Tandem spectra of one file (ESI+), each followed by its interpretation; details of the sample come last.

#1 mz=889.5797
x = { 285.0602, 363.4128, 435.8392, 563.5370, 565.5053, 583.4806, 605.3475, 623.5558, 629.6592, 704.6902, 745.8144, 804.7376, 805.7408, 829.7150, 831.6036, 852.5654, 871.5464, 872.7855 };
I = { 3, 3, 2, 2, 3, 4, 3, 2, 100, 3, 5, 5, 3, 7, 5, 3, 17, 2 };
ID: Probably PI 38:3, C47H85O13P, as [M+H]+. Another ion of the same compound would help confirm this. Elutes at 18.5 min.

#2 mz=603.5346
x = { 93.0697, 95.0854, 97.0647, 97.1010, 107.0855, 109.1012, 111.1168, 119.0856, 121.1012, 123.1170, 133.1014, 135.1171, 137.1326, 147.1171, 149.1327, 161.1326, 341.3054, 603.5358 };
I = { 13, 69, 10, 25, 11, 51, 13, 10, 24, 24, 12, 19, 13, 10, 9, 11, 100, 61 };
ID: Ion C39H71O4+, likely [M+H-H2O]+ of C39H72O5; structure open. Elutes at 18.5 min.
Fragment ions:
  603.5358: C39H71O4+ precursor
  341.3054: C21H41O3+
  161.1326: C12H17+
  149.1327: C11H17+
  147.1171: C11H15+
  137.1326: C10H17+
  135.1171: C10H15+
  133.1014: C10H13+
  123.1170: C9H15+
  121.1012: C9H13+
  119.0856: C9H11+
  111.1168: C8H15+
  109.1012: C8H13+
  107.0855: C8H11+
  97.1010: C7H13+
  97.0647: C6H9O+
  95.0854: C7H11+
  93.0697: C7H9+

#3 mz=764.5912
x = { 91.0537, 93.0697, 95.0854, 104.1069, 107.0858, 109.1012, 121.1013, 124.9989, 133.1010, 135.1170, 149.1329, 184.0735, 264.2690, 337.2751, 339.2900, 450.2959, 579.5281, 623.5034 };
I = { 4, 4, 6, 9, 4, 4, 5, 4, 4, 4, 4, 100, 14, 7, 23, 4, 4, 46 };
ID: By mass alone: 121.1013 C9H13+, 104.1069 C5H14NO+, 95.0854 C7H11+. Elutes at 18.6 min.

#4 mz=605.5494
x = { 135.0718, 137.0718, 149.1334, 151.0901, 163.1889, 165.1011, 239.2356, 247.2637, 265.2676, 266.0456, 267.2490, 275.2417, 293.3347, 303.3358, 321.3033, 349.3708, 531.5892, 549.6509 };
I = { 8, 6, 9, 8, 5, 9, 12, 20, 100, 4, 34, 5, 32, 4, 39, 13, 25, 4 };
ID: Ion formula probably C39H73O4+. Some main peaks are unassigned, so the spectrum may be mixed. Elutes at 19.0 min.

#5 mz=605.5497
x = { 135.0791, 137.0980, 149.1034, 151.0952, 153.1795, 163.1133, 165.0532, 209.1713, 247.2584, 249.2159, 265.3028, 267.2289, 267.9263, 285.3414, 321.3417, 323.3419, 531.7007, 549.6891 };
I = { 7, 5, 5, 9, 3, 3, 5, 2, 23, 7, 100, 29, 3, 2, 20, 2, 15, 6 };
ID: Ion formula C39H73O4+; adduct and structure open. A better scan would help confirm this. Some main peaks are unassigned, so the spectrum may be mixed. Elutes at 19.1 min.

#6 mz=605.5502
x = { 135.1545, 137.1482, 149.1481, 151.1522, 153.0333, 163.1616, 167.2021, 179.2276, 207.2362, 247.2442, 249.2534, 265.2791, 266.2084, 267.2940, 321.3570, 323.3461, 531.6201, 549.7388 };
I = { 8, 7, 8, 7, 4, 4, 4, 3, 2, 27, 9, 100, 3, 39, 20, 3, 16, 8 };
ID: Ion formula probably C39H73O4+. Some main peaks are unassigned, so the spectrum may be mixed. Elutes at 19.3 min.

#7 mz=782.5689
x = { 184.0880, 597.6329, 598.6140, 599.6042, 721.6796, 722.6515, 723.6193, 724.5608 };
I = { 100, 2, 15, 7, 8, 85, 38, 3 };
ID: Probably PC 36:4, C44H80NO8P, as [M+H]+. Some main peaks are unassigned, so the spectrum may be mixed. Elutes at 19.4 min.

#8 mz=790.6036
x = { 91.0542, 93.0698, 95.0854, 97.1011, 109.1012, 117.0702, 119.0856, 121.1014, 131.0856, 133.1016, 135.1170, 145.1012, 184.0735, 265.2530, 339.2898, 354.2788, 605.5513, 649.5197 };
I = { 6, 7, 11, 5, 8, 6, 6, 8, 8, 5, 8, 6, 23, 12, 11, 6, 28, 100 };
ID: By mass alone: 145.1012 C11H13+, 135.1170 C10H15+, 131.0856 C10H11+, 121.1014 C9H13+, 119.0856 C9H11+, 117.0702 C9H9+, 109.1012 C8H13+, 95.0854 C7H11+, 93.0698 C7H9+, 91.0542 C7H7+. Elutes at 19.4 min.

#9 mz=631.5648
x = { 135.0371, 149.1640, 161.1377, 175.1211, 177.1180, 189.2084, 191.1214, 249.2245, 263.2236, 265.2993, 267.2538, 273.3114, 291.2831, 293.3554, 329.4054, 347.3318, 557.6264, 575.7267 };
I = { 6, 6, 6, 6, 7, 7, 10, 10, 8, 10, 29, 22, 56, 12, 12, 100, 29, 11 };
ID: Ion formula probably C41H75O4+. Elutes at 19.5 min.

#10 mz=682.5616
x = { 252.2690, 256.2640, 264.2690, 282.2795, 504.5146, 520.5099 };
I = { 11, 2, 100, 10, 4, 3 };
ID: Probably HexCer 34:1;O2, C40H77NO8, as [M+H-H2O]+. Elutes at 19.5 min.
Fragment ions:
  282.2795: C18H36NO+
  264.2690: C18H34N+
  252.2690: C17H34N+

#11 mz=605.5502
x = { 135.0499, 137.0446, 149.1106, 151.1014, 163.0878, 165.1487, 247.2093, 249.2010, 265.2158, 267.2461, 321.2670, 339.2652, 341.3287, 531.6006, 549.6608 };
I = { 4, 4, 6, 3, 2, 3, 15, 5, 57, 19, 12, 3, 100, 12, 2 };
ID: Ion formula C39H73O4+; adduct and structure open. A better scan would help confirm this. Some main peaks are unassigned, so the spectrum may be mixed. Elutes at 19.6 min.

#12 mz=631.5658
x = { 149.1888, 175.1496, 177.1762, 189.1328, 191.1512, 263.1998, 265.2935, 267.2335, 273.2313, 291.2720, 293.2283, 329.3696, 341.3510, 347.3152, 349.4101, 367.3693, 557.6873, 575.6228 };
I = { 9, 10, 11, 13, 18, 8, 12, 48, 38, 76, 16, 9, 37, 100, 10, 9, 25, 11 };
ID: Ion formula probably C41H75O4+. Elutes at 19.6 min.

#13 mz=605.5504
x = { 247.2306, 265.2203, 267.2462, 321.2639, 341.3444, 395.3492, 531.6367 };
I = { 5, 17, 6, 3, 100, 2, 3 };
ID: Ion formula probably C39H73O4+. A better scan would help confirm this. Elutes at 19.7 min.

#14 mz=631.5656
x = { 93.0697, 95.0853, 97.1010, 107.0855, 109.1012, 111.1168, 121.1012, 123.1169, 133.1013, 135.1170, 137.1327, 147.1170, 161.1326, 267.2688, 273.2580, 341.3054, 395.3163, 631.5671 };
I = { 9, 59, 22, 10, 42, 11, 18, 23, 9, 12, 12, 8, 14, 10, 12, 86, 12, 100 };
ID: Ion C41H75O4+, likely [M+H-H2O]+ of C41H76O5; structure open. Likely class: Glycerolipids. Elutes at 19.8 min.
Fragment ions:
  631.5671: C41H75O4+ precursor
  395.3163: C24H43O4+
  341.3054: C21H41O3+
  273.2580: C20H33+
  267.2688: C18H35O+
  161.1326: C12H17+
  147.1170: C11H15+
  137.1327: C10H17+
  135.1170: C10H15+
  133.1013: C10H13+
  123.1169: C9H15+
  121.1012: C9H13+
  111.1168: C8H15+
  109.1012: C8H13+
  107.0855: C8H11+
  97.1010: C7H13+
  95.0853: C7H11+
  93.0697: C7H9+

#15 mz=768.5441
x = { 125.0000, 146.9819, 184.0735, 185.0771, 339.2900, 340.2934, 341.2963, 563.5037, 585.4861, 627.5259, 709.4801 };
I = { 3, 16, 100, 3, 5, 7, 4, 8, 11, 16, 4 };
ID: Ion formula probably C43H77NO8P+. Likely class: Glycerophospholipids. What was isolated is the M+2 isotope of that ion. Elutes at 19.8 min.

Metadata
Organism: Homo sapiens
MS platform: LTQ Orbitrap Velos
This injection: material: cultured cells (lipid extract); method: positive ion mode lipidomics, LC-MS/MS; genotype: ZIKV NS4B expression; strain: HEK293T cell line
Data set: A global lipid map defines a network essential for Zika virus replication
